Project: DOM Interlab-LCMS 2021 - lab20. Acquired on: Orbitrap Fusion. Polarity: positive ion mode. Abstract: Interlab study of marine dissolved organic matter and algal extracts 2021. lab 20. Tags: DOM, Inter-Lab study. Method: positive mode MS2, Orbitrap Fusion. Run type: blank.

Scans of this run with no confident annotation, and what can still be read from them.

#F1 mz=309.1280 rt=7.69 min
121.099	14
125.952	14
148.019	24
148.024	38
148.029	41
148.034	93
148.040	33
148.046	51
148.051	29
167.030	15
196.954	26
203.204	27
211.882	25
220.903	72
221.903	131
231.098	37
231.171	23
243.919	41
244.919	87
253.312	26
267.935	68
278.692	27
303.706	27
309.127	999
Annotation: Ion formula probably C14H22NaO6+. This ion alone may not settle the call.

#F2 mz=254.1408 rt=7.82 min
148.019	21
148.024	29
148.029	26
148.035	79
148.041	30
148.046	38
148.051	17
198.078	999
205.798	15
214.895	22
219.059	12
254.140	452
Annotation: Tentatively Irgarol, CSc1nc(NC2CC2)nc(NC(C)(C)C)n1 (C11H19N5S, [M+H]+).
Possible structures for C11H19N5S [M+H]+ (probability): 0.66 Irgarol, CSc1nc(NC2CC2)nc(NC(C)(C)C)n1 | 0.34 not listed

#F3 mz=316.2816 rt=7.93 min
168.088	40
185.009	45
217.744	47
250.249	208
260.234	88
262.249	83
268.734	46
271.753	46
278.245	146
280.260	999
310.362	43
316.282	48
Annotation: Ion C18H38NO3+, likely [M+H]+ of C18H37NO3; structure open.

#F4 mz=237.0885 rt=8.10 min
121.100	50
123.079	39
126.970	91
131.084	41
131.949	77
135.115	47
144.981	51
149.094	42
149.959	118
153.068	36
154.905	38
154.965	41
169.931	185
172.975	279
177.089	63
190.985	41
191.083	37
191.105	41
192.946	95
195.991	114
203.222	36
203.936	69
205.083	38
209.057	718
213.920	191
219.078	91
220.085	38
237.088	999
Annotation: Ion C16H13O2+, likely [M+H]+ of C16H12O2; structure open.

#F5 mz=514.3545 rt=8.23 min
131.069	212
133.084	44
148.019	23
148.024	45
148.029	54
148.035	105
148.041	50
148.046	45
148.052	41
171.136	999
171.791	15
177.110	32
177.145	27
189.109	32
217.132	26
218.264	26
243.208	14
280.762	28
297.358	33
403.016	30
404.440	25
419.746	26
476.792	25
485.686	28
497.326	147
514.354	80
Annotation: Candidate ion formulas, none certain: C24H52NO10+ 0.16. Small ions: 171.136 C10H19O2+, 131.069 C6H11O3+.

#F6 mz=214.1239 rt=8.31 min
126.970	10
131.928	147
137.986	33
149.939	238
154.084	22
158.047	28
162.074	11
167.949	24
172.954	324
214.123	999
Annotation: Ion formula probably C11H20NOS+.

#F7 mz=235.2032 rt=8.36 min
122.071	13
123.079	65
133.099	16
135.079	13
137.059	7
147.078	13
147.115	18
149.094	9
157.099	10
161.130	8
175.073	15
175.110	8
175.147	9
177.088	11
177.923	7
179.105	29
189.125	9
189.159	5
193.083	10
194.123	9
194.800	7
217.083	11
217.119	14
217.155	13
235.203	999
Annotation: Ion formula probably C16H27O+.

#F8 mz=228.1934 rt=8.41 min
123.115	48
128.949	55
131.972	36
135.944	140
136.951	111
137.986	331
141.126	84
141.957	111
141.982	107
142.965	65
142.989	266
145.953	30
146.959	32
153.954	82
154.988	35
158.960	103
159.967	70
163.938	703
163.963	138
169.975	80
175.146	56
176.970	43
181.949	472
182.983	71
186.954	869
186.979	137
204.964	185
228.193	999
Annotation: Ion formula probably C13H26NO2+. Much of the strong signal is not assigned to this ion.

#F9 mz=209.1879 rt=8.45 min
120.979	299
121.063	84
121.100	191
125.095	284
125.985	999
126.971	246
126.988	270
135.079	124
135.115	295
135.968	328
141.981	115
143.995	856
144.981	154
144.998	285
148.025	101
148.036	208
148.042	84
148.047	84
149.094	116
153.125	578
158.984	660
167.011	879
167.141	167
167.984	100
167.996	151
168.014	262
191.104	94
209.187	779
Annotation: Ion formula probably C14H25O+. The call may need more than this one scan. Much of the strong signal is not assigned to this ion.

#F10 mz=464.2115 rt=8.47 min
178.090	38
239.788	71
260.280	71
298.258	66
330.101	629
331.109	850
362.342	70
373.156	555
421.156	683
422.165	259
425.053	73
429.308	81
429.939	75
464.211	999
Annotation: Ion C30H30N3S+, likely [M+H]+ of C30H29N3S; structure open.

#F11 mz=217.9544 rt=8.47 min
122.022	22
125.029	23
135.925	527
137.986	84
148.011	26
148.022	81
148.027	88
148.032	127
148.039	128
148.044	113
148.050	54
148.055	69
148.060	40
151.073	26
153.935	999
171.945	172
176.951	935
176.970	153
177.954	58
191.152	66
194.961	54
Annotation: Likely inorganic or metal-containing ion.

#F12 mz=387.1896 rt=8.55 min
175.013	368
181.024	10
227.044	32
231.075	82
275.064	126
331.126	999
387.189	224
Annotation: Ion formula probably C21H32KO4+. This ion alone may not settle the call.

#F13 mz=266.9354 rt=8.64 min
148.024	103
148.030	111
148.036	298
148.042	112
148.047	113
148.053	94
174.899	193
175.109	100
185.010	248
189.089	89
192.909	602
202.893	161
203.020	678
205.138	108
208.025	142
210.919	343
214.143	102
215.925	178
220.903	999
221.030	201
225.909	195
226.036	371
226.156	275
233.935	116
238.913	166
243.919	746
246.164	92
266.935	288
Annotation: Unassigned.

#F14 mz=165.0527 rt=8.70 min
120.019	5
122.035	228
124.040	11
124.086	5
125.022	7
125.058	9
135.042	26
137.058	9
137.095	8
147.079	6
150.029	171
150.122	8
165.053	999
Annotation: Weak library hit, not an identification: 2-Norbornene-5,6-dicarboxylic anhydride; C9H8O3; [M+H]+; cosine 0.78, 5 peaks. Candidate ion formulas, none certain: C9H9O3+ 0.79. Mass differences fit CH2O to 135.042.

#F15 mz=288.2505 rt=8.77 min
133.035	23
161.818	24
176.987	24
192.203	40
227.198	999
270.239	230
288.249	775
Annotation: Tentatively Lauryl diethanolamide, CCCCCCCCCCCC(=O)N(CCO)CCO or a related isomer (C16H33NO3, [M+H]+).
Possible structures for C16H33NO3 [M+H]+ (probability): 0.66 Lauryl diethanolamide, CCCCCCCCCCCC(=O)N(CCO)CCO | 0.34 not listed

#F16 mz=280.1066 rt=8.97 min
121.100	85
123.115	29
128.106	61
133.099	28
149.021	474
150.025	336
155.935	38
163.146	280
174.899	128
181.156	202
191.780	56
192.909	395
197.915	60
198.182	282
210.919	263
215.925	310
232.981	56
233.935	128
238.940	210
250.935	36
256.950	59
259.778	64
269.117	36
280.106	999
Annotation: Small ions: 163.146 C12H19+, 128.106 C7H14NO+, 121.100 C9H13+.

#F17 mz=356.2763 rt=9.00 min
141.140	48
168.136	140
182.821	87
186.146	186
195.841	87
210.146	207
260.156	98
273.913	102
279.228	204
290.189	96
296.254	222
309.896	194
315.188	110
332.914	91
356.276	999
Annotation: Ion formula probably C20H38NO4+.

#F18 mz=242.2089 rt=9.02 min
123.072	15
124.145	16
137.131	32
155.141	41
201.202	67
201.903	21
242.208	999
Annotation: Ion formula probably C14H28NO2+.

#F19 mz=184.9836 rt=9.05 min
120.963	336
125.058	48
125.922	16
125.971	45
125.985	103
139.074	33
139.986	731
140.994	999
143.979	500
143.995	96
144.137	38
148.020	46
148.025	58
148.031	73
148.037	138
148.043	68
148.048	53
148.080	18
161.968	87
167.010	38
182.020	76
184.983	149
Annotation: Mass differences fit CO2 to 140.994.
